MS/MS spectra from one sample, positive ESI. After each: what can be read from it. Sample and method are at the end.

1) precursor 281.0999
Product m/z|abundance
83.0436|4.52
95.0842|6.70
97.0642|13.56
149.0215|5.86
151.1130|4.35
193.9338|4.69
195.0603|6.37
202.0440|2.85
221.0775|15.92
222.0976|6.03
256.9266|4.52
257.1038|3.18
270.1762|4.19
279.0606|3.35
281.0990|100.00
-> Tentative composition C12H18NaO6+. Observed at 228 s.

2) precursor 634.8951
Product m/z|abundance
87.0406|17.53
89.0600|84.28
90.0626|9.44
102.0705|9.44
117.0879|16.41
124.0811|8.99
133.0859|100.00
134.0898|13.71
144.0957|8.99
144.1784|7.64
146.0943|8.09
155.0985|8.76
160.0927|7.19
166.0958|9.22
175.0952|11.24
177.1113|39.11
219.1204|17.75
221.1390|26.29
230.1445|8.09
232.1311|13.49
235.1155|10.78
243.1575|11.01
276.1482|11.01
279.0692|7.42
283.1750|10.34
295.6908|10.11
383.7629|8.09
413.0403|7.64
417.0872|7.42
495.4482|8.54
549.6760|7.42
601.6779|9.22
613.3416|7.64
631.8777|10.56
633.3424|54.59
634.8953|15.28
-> Fragments with one fitting formula: 133.0859 C6H13O3+, 89.0600 C4H9O2+. Possible markers: 133.0859 (polyethylene glycol unit), 89.0600 (polyethylene glycol unit). Formula: undetermined. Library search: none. Observed at 218 s.

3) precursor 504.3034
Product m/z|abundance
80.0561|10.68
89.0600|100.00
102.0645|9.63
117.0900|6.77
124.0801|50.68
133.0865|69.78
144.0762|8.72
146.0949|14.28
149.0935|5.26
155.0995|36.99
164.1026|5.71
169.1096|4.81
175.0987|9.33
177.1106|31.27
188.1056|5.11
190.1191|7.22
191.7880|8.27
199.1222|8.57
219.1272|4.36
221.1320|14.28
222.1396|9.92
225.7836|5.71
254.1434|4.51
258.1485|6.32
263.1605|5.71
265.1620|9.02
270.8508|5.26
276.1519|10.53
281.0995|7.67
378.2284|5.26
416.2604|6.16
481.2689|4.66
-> Tentative composition C21H46NO12+. A better scan would help confirm this. Observed at 227 s.
Peaks:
89.0600 = C4H9O2+
117.0900 = C6H13O2+
133.0865 = C6H13O3+
188.1056 = C12H14NO+
221.1320 = C17H17+
258.1485 = C16H20NO2+
276.1519 = C20H20O+•

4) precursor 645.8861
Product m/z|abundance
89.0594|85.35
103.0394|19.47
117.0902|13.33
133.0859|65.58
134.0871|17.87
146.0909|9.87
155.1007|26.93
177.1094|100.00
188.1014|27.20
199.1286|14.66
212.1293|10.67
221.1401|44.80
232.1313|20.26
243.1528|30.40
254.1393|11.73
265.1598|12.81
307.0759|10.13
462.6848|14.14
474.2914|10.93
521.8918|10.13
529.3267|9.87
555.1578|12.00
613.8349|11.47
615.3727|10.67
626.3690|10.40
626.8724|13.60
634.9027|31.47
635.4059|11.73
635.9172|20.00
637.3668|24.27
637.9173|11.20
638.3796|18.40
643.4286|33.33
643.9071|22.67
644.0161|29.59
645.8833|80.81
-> Fragments with one fitting formula: 133.0859 C6H13O3+, 103.0394 C4H7O3+, 89.0594 C4H9O2+. Possible markers: 133.0859 (polyethylene glycol unit), 89.0594 (polyethylene glycol unit). Formula: undetermined. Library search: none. Observed at 219 s.

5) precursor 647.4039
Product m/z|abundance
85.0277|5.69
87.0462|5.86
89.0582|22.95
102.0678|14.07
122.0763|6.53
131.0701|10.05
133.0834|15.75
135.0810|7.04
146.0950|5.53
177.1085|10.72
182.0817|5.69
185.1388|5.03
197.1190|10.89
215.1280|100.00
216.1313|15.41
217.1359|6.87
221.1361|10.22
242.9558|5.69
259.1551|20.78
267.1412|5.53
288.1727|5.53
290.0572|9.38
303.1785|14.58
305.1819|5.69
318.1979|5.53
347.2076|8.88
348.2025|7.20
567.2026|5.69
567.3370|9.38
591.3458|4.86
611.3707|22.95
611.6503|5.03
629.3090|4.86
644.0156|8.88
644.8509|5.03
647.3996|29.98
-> Fragments with one fitting formula: 135.0810 C9H11O+, 85.0277 C4H5O2+. Formula: undetermined. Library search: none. Observed at 234 s.

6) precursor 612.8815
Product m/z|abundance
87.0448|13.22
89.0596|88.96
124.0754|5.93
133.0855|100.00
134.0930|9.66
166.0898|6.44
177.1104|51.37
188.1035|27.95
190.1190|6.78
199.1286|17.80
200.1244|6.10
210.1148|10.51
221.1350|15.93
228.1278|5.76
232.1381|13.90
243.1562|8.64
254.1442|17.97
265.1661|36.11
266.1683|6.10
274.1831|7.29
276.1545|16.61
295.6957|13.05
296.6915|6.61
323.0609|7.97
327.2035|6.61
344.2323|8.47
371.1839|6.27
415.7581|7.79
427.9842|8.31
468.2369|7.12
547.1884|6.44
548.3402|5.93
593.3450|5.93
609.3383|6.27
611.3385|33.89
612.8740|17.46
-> Fragments with one fitting formula: 89.0596 C4H9O2+, 87.0448 C4H7O2+. Possible markers: 89.0596 (polyethylene glycol unit). Formula: undetermined. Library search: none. Observed at 217 s.

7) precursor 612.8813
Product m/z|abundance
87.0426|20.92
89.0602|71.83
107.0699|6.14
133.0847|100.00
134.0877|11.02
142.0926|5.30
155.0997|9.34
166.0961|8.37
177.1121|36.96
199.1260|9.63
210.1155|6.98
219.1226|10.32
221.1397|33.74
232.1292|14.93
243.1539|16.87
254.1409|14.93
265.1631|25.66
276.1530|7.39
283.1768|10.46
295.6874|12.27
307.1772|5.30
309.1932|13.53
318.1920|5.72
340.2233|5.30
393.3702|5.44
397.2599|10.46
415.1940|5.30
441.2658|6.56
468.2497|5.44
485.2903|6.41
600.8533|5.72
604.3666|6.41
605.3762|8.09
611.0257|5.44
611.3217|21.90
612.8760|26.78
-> Fragments with one fitting formula: 107.0699 C4H11O3+, 89.0602 C4H9O2+. Possible markers: 89.0602 (polyethylene glycol unit). Formula: undetermined. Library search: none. Observed at 216 s.

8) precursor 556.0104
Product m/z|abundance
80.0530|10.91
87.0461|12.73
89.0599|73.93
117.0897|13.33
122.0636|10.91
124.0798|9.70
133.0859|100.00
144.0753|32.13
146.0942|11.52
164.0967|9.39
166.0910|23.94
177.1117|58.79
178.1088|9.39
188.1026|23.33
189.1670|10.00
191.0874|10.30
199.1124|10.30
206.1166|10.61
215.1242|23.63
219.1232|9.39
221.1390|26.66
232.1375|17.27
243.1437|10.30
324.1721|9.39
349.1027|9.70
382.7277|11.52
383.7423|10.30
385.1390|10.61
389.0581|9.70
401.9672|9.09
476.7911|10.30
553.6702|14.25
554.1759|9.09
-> Fragments with one fitting formula: 133.0859 C6H13O3+, 89.0599 C4H9O2+. Possible markers: 133.0859 (polyethylene glycol unit), 89.0599 (polyethylene glycol unit). Formula: undetermined. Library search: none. Observed at 232 s.

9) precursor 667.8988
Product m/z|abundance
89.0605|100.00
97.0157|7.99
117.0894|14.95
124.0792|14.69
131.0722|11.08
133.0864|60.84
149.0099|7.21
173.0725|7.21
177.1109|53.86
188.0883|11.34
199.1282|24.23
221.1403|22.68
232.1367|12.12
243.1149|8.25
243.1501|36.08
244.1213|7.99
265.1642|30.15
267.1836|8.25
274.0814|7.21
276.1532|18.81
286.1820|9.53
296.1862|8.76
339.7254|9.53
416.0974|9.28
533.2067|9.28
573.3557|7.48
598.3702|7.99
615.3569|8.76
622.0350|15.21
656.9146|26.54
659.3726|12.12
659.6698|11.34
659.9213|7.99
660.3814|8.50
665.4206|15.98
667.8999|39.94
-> Fragments with one fitting formula: 133.0864 C6H13O3+, 89.0605 C4H9O2+. Possible markers: 133.0864 (polyethylene glycol unit), 89.0605 (polyethylene glycol unit). Formula: undetermined. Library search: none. Observed at 221 s.

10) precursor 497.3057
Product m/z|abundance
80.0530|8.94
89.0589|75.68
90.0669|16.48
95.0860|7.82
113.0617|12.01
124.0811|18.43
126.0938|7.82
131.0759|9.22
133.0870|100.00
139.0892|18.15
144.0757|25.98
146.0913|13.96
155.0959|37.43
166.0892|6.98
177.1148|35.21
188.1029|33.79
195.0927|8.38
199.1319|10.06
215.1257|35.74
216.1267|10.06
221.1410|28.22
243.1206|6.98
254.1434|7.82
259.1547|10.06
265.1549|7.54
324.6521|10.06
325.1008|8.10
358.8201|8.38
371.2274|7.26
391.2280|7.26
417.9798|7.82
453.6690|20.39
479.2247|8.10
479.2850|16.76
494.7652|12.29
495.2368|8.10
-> Fragments with one fitting formula: 146.0913 C5H12N3O2+, 144.0757 C5H10N3O2+, 95.0860 C7H11+, 89.0589 C4H9O2+. Possible markers: 89.0589 (polyethylene glycol unit). Formula: undetermined. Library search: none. Observed at 227 s.

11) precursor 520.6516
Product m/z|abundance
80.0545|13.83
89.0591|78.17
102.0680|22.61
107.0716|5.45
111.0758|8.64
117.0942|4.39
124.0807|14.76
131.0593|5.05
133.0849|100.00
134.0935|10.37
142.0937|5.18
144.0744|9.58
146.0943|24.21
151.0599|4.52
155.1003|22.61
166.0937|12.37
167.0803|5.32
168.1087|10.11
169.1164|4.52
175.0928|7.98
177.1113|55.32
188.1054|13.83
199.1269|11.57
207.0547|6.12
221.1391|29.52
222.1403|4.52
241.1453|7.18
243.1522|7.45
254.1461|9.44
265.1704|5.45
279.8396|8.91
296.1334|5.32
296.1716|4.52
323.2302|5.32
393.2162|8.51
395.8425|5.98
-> Fragments with one fitting formula: 131.0593 C8H7N2+, 89.0591 C4H9O2+. Possible markers: 89.0591 (polyethylene glycol unit). Formula: undetermined. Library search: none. Observed at 228 s.

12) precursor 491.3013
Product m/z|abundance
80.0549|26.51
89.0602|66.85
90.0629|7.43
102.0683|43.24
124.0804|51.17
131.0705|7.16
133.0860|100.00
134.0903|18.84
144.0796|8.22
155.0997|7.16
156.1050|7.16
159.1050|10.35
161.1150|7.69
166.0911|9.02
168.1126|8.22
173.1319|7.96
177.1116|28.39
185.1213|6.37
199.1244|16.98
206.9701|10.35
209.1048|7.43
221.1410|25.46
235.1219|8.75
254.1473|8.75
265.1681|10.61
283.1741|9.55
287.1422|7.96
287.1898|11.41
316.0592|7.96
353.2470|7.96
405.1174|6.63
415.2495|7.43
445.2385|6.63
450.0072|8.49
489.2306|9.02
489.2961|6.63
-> Tentative composition C28H43O7+. This ion alone may not settle the call. Observed at 227 s.
Peaks:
131.0705 = C6H11O3+
173.1319 = C13H17+
283.1741 = C12H27O7+
353.2470 = C24H33O2+ (C4H10O5 lost)
415.2495 = C25H35O5+ (C3H8O2 lost)

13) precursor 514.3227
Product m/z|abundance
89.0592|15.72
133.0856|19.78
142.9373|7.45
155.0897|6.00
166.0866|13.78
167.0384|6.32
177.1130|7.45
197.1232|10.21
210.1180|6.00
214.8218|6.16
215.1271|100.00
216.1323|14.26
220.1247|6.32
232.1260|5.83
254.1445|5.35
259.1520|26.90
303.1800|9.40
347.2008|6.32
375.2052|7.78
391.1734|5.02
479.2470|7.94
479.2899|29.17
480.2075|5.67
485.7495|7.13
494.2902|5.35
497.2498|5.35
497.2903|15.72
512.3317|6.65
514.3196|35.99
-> Likely formula C23H44O11 ([M+NH4]+, ion C23H48NO11+). A better scan would help confirm this. Observed at 226 s.
Structure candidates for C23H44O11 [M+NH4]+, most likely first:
O=C(O)CCCCCCCC(=O)OCCOCCOCCOCCOCCOCCOCCO (in silico) 0.15
something else 0.85
Peaks:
89.0592 = C4H9O2+
133.0856 = C6H13O3+
166.0866 = C9H12NO2+
215.1271 = C11H19O4+
259.1520 = C13H23O5+
514.3196 = C23H48NO11+ precursor

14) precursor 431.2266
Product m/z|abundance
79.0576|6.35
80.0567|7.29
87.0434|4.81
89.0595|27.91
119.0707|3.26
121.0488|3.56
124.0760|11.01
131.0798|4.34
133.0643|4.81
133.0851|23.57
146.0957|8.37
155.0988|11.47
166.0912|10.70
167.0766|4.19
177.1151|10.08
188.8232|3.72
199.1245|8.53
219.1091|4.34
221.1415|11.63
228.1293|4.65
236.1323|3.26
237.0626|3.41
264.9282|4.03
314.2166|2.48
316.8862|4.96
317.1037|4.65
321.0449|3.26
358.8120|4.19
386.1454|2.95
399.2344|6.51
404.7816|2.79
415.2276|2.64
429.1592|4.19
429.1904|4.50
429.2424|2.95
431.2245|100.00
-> Tentative composition C19H36NaO9+. This ion alone may not settle the call. Observed at 220 s.

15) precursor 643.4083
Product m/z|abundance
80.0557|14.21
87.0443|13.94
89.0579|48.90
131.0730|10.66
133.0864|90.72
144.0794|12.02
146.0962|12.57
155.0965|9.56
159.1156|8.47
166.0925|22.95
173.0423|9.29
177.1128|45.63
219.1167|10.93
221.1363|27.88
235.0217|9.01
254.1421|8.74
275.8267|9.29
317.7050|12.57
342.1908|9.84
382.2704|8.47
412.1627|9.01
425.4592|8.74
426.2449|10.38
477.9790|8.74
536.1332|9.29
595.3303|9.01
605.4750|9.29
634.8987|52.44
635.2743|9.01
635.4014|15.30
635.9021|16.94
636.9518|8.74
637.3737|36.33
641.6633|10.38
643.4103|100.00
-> Fragments with one fitting formula: 159.1156 C12H15+, 146.0962 C10H12N+, 133.0864 C6H13O3+, 87.0443 C4H7O2+. Possible markers: 133.0864 (polyethylene glycol unit). Formula: undetermined. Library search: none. Observed at 218 s.

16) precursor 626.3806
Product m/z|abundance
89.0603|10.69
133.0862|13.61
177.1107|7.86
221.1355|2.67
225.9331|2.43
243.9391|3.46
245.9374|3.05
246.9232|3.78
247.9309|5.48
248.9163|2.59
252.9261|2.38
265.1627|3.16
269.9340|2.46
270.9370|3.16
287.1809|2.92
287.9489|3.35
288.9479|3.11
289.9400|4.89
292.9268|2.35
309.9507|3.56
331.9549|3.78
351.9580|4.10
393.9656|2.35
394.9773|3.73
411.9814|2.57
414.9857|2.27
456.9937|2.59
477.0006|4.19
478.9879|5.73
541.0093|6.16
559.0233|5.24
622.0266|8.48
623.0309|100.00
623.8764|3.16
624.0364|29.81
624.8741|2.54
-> Fragments with one fitting formula: 133.0862 C6H13O3+, 89.0603 C4H9O2+. Formula: undetermined. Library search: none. Observed at 218 s.

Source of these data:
Organism: Homo sapiens
Acquired on: maXis impact HD
Study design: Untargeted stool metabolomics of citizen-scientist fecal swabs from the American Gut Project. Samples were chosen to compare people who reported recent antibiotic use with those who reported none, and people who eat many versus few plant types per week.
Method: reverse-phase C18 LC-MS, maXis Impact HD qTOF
Material: stool (fecal swab)
Extract: 90% ethanol-water
Title: American Gut Phase 1 - Metabolomics
